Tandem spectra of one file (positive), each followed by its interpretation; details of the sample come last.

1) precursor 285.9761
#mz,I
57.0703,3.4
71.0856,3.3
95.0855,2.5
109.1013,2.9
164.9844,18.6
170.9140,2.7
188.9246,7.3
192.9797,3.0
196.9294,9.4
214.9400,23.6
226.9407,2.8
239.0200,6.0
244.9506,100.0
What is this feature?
Reads as inorganic or metal-containing ion. Retention 50 s.

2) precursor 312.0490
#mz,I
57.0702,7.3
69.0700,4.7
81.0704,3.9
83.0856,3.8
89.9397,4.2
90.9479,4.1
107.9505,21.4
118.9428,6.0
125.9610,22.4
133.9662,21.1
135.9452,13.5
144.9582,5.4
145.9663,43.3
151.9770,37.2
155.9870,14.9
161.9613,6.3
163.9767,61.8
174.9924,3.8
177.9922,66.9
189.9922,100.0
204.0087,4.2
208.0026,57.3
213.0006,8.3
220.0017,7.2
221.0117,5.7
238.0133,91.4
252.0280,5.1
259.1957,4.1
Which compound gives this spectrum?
Likely iron adduct ion: FeC9H20O8+. Retention 56 s.

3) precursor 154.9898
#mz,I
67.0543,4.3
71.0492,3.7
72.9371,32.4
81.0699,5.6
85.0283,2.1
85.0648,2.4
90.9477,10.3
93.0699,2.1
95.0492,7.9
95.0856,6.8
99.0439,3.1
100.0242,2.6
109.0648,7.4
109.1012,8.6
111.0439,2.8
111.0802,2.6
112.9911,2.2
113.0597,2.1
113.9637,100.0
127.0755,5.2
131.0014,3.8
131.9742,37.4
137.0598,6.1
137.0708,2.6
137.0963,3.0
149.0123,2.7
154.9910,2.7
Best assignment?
Reads as inorganic or metal-containing ion. Retention 48 s.

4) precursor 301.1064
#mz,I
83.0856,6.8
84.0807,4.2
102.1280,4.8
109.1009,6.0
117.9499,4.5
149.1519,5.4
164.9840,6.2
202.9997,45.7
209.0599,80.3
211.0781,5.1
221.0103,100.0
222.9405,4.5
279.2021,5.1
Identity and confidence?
By mass alone: 109.1009 C8H13+, 83.0856 C6H11+. Retention 48 s.

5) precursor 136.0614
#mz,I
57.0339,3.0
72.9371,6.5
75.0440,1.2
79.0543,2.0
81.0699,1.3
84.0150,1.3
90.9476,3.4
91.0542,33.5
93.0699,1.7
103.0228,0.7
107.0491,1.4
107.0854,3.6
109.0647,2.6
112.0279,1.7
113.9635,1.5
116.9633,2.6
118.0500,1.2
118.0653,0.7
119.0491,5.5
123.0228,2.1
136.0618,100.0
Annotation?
Best ion formula, uncertain: C5H6N5+. Retention 52 s.

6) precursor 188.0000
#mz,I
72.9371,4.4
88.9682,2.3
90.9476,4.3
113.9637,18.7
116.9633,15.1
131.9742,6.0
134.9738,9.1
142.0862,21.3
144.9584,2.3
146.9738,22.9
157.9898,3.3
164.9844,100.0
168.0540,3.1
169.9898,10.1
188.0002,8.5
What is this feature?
Reads as inorganic or metal-containing ion. Retention 61 s.

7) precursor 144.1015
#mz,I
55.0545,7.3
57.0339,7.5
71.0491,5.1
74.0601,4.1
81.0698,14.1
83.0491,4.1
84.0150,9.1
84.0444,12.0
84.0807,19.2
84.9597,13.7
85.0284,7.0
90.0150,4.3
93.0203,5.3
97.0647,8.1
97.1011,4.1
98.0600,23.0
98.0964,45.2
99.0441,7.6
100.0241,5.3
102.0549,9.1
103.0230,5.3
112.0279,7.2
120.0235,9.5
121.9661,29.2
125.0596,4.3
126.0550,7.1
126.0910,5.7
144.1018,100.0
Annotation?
Best ion formula, uncertain: C7H14NO2+. Retention 58 s.
Fragment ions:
  144.1018: precursor
  126.0910: C7H12NO+ (loss of H2O)
  102.0549: C4H8NO2+ (loss of C3H6)
  99.0441: C5H7O2+ (loss of C2H7N)
  98.0964: C6H12N+ (loss of CH2O2)
  98.0600: C5H8NO+ (loss of C2H6O)
  97.0647: C6H9O+ (loss of CH5NO)
  85.0284: C4H5O2+ (loss of C3H9N)
  84.0807: C5H10N+ (loss of C2H4O2)
  84.0444: C4H6NO+ (loss of C3H8O)
  83.0491: C5H7O+ (loss of C2H7NO)
  81.0698: C6H9+ (loss of CH5NO2)
  74.0601: C3H8NO+ (loss of C4H6O)
  71.0491: C4H7O+ (loss of C3H7NO)
  57.0339: C3H5O+ (loss of C4H9NO)
  55.0545: C4H7+ (loss of C3H7NO2)

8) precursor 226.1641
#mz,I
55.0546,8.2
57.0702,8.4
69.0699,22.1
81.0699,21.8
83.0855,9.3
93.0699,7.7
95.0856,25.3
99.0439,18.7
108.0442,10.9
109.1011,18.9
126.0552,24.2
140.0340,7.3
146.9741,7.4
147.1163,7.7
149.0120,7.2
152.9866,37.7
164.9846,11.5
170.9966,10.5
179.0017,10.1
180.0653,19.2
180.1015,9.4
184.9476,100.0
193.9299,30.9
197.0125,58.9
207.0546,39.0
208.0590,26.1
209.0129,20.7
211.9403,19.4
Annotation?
By mass alone: 109.1011 C8H13+, 95.0856 C7H11+, 93.0699 C7H9+, 83.0855 C6H11+, 81.0699 C6H9+, 69.0699 C5H9+, 57.0702 C4H9+, 55.0546 C4H7+. Retention 46 s.

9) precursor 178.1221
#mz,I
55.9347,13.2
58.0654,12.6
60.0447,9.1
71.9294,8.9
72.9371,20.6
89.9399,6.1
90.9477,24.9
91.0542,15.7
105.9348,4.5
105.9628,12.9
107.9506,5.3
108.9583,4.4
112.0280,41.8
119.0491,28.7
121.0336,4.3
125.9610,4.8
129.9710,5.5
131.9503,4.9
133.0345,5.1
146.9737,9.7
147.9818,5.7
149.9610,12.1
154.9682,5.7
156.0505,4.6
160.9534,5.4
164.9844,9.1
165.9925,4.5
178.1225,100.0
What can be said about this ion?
Best ion formula, uncertain: C11H16NO+. Retention 51 s.

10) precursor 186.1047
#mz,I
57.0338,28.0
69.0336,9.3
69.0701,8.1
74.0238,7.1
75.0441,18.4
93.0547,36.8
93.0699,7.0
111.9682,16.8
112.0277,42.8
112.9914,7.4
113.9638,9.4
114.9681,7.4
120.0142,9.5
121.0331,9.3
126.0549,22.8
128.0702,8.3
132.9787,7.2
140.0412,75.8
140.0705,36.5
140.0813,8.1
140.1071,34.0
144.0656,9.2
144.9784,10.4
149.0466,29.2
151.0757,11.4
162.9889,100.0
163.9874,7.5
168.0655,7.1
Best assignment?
By mass alone: 93.0699 C7H9+, 69.0701 C5H9+. Retention 51 s.

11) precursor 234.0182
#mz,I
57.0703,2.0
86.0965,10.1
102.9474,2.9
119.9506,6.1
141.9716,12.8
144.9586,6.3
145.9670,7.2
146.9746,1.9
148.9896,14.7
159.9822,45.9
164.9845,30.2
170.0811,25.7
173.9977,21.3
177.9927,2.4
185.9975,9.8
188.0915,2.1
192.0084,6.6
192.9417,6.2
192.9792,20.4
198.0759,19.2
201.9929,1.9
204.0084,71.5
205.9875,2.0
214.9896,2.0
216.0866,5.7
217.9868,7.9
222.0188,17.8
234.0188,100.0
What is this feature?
Likely iron adduct ion: FeC7H14O5+. Retention 47 s.

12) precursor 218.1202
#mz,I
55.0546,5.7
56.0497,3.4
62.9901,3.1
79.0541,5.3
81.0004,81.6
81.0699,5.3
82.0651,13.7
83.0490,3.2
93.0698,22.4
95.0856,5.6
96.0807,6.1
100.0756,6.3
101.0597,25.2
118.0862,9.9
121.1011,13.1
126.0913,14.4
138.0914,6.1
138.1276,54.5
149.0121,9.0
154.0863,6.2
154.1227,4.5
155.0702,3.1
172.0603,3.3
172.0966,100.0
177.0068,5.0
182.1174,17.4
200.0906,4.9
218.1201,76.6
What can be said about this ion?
Ion C10H20NO2S+, likely [M+H]+ of C10H19NO2S; structure open. Likely class: Sulfonyls. Retention 46 s.
Fragment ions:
  218.1201: precursor
  182.1174: C10H16NO2+ (loss of H4S)
  154.1227: C9H16NO+ (loss of CH4OS)
  154.0863: C8H12NO2+ (loss of C2H8S)
  138.1276: C9H16N+ (loss of CH4O2S)
  138.0914: C8H12NO+ (loss of C2H8OS)
  126.0913: C7H12NO+ (loss of C3H8OS)
  121.1011: C9H13+ (loss of CH7NO2S)
  118.0862: C5H12NO2+
  101.0597: C5H9O2+
  100.0756: C5H10NO+
  96.0807: C6H10N+
  95.0856: C7H11+
  93.0698: C7H9+
  82.0651: C5H8N+
  81.0699: C6H9+
  81.0004: CH5O2S+
  79.0541: C6H7+
  55.0546: C4H7+
Chance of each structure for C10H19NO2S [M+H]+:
  9-methylsulfonylnonanenitrile, CS(=O)(=O)CCCCCCCCC#N (0.49)
  something else (0.51)

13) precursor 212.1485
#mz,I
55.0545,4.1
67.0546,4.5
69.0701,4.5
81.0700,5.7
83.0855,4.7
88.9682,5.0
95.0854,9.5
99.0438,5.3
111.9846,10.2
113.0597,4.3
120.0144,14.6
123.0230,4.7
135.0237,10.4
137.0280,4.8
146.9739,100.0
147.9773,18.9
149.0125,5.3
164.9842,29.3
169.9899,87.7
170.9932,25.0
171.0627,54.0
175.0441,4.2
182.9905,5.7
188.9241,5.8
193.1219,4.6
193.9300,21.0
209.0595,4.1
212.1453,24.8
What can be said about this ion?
Best ion formula, uncertain: C8H22NO5+. Another ion of the same compound would help confirm this. Some main peaks are unassigned, so the spectrum may be mixed. Retention 48 s.

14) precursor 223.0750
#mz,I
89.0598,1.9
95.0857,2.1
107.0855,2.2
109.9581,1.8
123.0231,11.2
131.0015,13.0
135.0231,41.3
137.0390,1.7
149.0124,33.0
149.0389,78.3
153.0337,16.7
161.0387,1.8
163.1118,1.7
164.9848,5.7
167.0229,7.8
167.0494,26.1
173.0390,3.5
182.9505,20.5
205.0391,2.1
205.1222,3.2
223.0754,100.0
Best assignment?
Best ion formula, uncertain: C10H16NaO2S+. Another ion of the same compound would help confirm this. Retention 60 s.
Fragment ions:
  223.0754: precursor
  167.0494: C7H12NaOS+ (loss of C3H4O)
  153.0337: C6H10NaOS+ (loss of C4H6O)
  149.0389: C7H10NaS+ (loss of C3H6O2)
  135.0231: C6H8NaS+ (loss of C4H8O2)
  123.0231: C5H8NaS+

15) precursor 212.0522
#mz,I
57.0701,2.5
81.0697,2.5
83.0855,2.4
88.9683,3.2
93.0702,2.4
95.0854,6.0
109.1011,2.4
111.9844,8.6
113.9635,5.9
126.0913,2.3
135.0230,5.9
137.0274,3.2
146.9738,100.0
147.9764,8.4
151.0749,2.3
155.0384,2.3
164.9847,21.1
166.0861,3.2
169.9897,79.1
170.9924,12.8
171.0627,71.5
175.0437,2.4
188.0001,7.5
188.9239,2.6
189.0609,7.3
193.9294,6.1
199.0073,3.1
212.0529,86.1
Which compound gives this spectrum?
The ion is C7H11NNaO5+. Another ion of the same compound would help confirm this. Some main peaks are unassigned, so the spectrum may be mixed. Retention 59 s.

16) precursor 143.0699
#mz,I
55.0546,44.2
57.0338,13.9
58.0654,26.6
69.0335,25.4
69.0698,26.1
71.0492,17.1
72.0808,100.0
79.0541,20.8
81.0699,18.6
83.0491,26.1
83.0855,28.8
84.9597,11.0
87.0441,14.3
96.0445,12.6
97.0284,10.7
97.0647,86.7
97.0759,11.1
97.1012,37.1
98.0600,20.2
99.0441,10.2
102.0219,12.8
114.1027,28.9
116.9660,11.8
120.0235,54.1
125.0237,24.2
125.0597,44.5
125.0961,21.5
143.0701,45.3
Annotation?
Ion C7H11O3+, likely [M+H]+ of C7H10O3; structure open. Retention 52 s.
Fragment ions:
  143.0701: precursor
  125.0597: C7H9O2+ (loss of H2O)
  99.0441: C5H7O2+ (loss of C2H4O)
  97.0647: C6H9O+ (loss of CH2O2)
  97.0284: C5H5O2+ (loss of C2H6O)
  87.0441: C4H7O2+ (loss of C3H4O)
  83.0491: C5H7O+ (loss of C2H4O2)
  81.0699: C6H9+ (loss of CH2O3)
  79.0541: C6H7+ (loss of CH2O2 + H2O)
  71.0492: C4H7O+ (loss of C3H4O2)
  69.0698: C5H9+ (loss of C2H2O3)
  69.0335: C4H5O+ (loss of C3H6O2)
  57.0338: C3H5O+ (loss of C4H6O2)
  55.0546: C4H7+ (loss of C3H4O3)

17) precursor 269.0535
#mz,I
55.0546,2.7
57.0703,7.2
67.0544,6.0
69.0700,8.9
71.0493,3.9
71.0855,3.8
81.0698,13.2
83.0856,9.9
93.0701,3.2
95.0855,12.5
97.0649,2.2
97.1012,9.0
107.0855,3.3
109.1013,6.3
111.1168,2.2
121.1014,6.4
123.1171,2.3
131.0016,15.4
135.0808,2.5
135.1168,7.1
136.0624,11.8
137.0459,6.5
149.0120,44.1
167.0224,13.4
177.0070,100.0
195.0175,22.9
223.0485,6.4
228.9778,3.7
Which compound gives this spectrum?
Reads as metal adduct ion. A better scan would help confirm this. Retention 51 s.

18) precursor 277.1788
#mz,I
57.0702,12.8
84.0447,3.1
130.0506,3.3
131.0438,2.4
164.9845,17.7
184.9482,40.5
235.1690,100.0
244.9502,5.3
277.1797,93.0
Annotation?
Best ion formula, uncertain: C17H25O3+. Retention 50 s.
Fragment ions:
  277.1797: precursor
  235.1690: C15H23O2+ (loss of C2H2O)
  57.0702: C4H9+
Chance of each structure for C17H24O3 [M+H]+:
  (2,6-ditert-butyl-4-formylphenyl) acetate, CC(=O)Oc1c(C(C)(C)C)cc(C=O)cc1C(C)(C)C (0.14)
  (2,4-ditert-butyl-6-formylphenyl) acetate, CC(=O)Oc1c(C=O)cc(C(C)(C)C)cc1C(C)(C)C (0.05)
  something else (0.81)

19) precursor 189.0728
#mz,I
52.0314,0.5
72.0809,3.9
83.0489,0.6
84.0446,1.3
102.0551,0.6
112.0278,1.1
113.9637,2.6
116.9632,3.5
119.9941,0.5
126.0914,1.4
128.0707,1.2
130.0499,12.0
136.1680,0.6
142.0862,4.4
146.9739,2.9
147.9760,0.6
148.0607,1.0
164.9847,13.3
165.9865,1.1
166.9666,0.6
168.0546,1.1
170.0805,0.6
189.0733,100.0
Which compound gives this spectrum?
The ion is C6H14NaO5+. Another ion of the same compound would help confirm this. Retention 57 s.

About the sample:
Organism: Pan troglodytes
Instrument: Q Exactive
Study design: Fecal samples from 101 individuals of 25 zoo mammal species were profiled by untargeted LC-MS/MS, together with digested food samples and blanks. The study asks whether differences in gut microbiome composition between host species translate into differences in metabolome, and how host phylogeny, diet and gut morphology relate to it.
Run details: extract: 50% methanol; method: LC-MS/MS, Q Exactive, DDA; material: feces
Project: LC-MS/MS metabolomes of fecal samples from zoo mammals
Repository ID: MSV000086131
